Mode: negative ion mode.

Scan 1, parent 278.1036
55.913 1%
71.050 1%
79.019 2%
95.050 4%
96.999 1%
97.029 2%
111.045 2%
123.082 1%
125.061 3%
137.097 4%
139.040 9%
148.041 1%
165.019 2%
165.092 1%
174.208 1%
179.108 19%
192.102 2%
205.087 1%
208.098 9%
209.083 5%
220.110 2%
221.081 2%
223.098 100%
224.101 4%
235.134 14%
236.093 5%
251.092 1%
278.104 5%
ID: Ion formula probably C14H16NO5-. Collision energy 27.5.
Peaks:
95.050 C6H7O-
139.040 C7H7O3-
179.108 C11H15O2-
208.098 C11H14NO3-
209.083 C11H13O4-
223.098 C12H15O4-
236.093 C12H14NO4-
278.104 C14H16NO5- precursor

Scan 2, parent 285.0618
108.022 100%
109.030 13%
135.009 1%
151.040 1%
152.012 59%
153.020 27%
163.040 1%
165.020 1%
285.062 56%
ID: [M-H]- of C12H14O8; a weak lead is O=C(O)c1cc(OC2OCC(O)C(O)C2O)ccc1O or something close to it. Likely class: Organooxygen compounds. Collision energy 27.5.
Possible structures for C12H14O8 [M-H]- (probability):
O=C(O)c1cc(OC2OCC(O)C(O)C2O)ccc1O, p=0.41
2,3-dihydroxybenzoic acid, O=C(O)c1cccc(OC2OCC(O)C(O)C2O)c1O, p=0.04
something else, p=0.55
Peaks:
108.022 C6H4O2-•
109.030 C6H5O2-
152.012 C7H4O4-•
153.020 C7H5O4-
285.062 C12H13O8- precursor

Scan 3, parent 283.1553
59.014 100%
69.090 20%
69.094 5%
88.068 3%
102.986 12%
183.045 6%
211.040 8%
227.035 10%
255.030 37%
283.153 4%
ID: Ion C15H23O5-, likely [M-H]- of C15H24O5; structure open. Collision energy 27.5.
Peaks:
59.014 C2H3O2-
283.153 C15H23O5- precursor

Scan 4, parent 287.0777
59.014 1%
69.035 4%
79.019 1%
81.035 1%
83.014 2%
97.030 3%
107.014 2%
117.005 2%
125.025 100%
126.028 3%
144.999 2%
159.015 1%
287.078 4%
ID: [M-H]- of C12H16O8; a weak lead is 2-(2,4-dihydroxyphenoxy)-6-(hydroxymethyl)oxane-3,4,5-triol, OCC1OC(Oc2ccc(O)cc2O)C(O)C(O)C1O or something close to it. Likely class: Organooxygen compounds. Collision energy 27.5.
Possible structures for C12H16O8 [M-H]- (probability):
2-(2,4-dihydroxyphenoxy)-6-(hydroxymethyl)oxane-3,4,5-triol, OCC1OC(Oc2ccc(O)cc2O)C(O)C(O)C1O, p=0.34
2-(2,5-dihydroxyphenoxy)-6-(hydroxymethyl)oxane-3,4,5-triol, OCC1OC(Oc2cc(O)ccc2O)C(O)C(O)C1O, p=0.34
something else, p=0.32
Peaks:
125.025 C6H5O3-
287.078 C12H15O8- precursor

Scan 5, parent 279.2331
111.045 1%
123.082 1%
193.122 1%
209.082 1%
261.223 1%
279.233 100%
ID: Ion C18H31O2-, likely [M-H]- of C18H32O2; structure open. Collision energy 27.5.
Peaks:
111.045 C6H7O2-
123.082 C8H11O-
261.223 C18H29O-
279.233 C18H31O2- precursor

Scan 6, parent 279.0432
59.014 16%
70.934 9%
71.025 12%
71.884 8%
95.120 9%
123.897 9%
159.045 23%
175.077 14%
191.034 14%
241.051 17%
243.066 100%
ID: Ion formula C14H12ClO4-; adduct and structure open. Collision energy 27.5.
Possible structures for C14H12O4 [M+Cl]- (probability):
piceatannol, Oc1cc(O)cc(C=Cc2ccc(O)c(O)c2)c1, p=0.30
something else, p=0.70
Peaks:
59.014 C2H3O2-
159.045 C10H7O2-
175.077 C11H11O2-
243.066 C14H11O4-

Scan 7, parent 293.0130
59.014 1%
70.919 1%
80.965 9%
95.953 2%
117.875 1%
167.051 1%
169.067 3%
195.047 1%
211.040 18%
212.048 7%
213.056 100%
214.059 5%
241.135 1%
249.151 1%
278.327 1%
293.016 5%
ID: Formula candidates: C13H9O6S- (score 0.74, explains 75%). The first would be C13H10O6S as [M-H]-. Assuming C13H9O6S-: fragment formulas: 213.056 C13H9O3-, 211.040 C13H7O3-, 80.965 HO3S-. Precursor loses SO3 to 213.056. Collision energy 27.5.

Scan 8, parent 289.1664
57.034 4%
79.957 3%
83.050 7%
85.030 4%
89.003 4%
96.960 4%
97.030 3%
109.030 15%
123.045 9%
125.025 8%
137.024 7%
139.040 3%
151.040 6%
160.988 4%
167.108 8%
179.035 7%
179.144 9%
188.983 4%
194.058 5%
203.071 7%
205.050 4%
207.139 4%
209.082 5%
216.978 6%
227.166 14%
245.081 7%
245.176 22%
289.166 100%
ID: Formula candidates: C14H25O6- (score 0.78, explains 70%). The first would be C14H26O6 as [M-H]-. Assuming C14H25O6-: fragment formulas: 245.176 C13H25O4-, 227.166 C13H23O3-, 209.082 C11H13O4-, 207.139 C13H19O2-, 179.144 C12H19O-, 167.108 C10H15O2-, 151.040 C8H7O3-, 139.040 C7H7O3-, 137.024 C7H5O3-, 125.025 C6H5O3-, 123.045 C7H7O2-, 109.030 C6H5O2-, 97.030 C5H5O2-, 85.030 C4H5O2-, 83.050 C5H7O-, 57.034 C3H5O-. Precursor loses CO2 to 245.176. Collision energy 27.5.

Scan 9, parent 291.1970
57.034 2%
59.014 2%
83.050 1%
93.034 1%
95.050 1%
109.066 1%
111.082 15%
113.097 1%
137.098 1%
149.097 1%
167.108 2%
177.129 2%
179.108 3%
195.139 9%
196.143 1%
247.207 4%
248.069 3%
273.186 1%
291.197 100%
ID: Ion C18H27O3-, likely [M-H]- of C18H28O3; structure open. Collision energy 27.5.
Peaks:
57.034 C3H5O-
59.014 C2H3O2-
83.050 C5H7O-
95.050 C6H7O-
111.082 C7H11O-
113.097 C7H13O-
137.098 C9H13O-
149.097 C10H13O-
167.108 C10H15O2-
177.129 C12H17O-
179.108 C11H15O2-
195.139 C12H19O2-
247.207 C17H27O-
273.186 C18H25O2-
291.197 C18H27O3- precursor

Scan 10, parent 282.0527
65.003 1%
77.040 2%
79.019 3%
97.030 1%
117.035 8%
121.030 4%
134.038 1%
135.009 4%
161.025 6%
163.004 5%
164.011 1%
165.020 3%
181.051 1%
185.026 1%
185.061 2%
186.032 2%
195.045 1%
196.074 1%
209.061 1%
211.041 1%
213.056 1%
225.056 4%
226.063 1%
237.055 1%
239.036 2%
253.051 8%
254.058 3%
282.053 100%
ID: Formula candidates: C12H13NO5P- (score 0.15, explains 95%). Precursor loses CO to 254.058. Fragments with one fitting formula: 97.030 C5H5O2-, 79.019 C5H3O-, 77.040 C6H5-. Collision energy 27.5.

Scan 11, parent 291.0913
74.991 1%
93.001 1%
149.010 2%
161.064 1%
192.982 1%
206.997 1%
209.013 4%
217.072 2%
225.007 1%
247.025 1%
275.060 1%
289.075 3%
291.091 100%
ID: Formula candidates: C12H19O6S- (score 0.57, explains 87%). The first would be C12H20O6S as [M-H]-. Assuming C12H19O6S-: peaks explained: 275.060 C11H15O6S-, 217.072 C9H13O6-, 209.013 C6H9O6S-, 206.997 C6H7O6S-, 192.982 C5H5O6S-, 161.064 C7H13O2S-, 149.010 C4H5O6-, 93.001 C2H5O2S-, 74.991 C2H3OS-. Collision energy 27.5.

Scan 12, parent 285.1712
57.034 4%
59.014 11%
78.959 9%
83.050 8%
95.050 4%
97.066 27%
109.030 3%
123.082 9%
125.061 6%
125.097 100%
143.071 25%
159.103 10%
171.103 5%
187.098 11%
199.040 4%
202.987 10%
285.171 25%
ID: Ion C15H25O5-, likely [M-H]- of C15H26O5; structure open. Collision energy 27.5.
Peaks:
57.034 C3H5O-
59.014 C2H3O2-
83.050 C5H7O-
97.066 C6H9O-
123.082 C8H11O-
125.061 C7H9O2-
125.097 C8H13O-
143.071 C7H11O3-
159.103 C8H15O3-
171.103 C9H15O3-
187.098 C9H15O4-
285.171 C15H25O5- precursor

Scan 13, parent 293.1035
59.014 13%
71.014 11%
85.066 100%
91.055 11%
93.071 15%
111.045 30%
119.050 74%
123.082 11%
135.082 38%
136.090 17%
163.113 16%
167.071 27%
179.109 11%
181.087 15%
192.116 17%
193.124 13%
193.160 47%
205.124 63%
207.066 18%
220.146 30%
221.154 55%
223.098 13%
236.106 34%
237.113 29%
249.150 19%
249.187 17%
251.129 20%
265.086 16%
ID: Ion formula probably C15H17O6-. Collision energy 27.5.
Peaks:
59.014 C2H3O2-
71.014 C3H3O2-
85.066 C5H9O-
91.055 C7H7-
93.071 C7H9-
111.045 C6H7O2-
119.050 C8H7O-
123.082 C8H11O-
135.082 C9H11O-
136.090 C9H12O-•
163.113 C11H15O-
167.071 C9H11O3-
181.087 C10H13O3-
192.116 C12H16O2-•
193.124 C12H17O2-
205.124 C13H17O2-
207.066 C11H11O4-
223.098 C12H15O4-
236.106 C13H16O4-•
237.113 C13H17O4-

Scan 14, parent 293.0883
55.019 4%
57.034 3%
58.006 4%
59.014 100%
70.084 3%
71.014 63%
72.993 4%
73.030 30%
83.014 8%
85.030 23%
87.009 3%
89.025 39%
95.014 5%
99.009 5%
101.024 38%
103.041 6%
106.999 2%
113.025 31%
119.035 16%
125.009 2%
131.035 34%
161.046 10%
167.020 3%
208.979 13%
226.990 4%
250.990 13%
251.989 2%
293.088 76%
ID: Ion C11H17O9-, likely [M-H]- of C11H18O9; structure open. Collision energy 27.5.
Peaks:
59.014 C2H3O2-
71.014 C3H3O2-
72.993 C2HO3-
73.030 C3H5O2-
83.014 C4H3O2-
85.030 C4H5O2-
89.025 C3H5O3-
95.014 C5H3O2-
99.009 C4H3O3-
101.024 C4H5O3-
103.041 C4H7O3-
113.025 C5H5O3-
119.035 C4H7O4-
131.035 C5H7O4-
161.046 C6H9O5-
293.088 C11H17O9- precursor

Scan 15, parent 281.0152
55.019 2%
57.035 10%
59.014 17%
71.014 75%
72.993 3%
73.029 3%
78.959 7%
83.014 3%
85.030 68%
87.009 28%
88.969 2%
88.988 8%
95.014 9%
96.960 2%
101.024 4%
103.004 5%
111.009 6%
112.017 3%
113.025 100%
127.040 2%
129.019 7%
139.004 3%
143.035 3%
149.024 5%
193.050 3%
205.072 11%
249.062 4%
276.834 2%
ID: Ion formula probably C8H9O11-. Collision energy 27.5.
Peaks:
57.035 C3H5O-
59.014 C2H3O2-
71.014 C3H3O2-
85.030 C4H5O2-
87.009 C3H3O3-
88.988 C2HO4-
95.014 C5H3O2-
101.024 C4H5O3-
103.004 C3H3O4-
111.009 C5H3O3-
113.025 C5H5O3-
129.019 C5H5O4-

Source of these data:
Study organism: Callistemon rigidus
MS platform: Q Exactive
Title: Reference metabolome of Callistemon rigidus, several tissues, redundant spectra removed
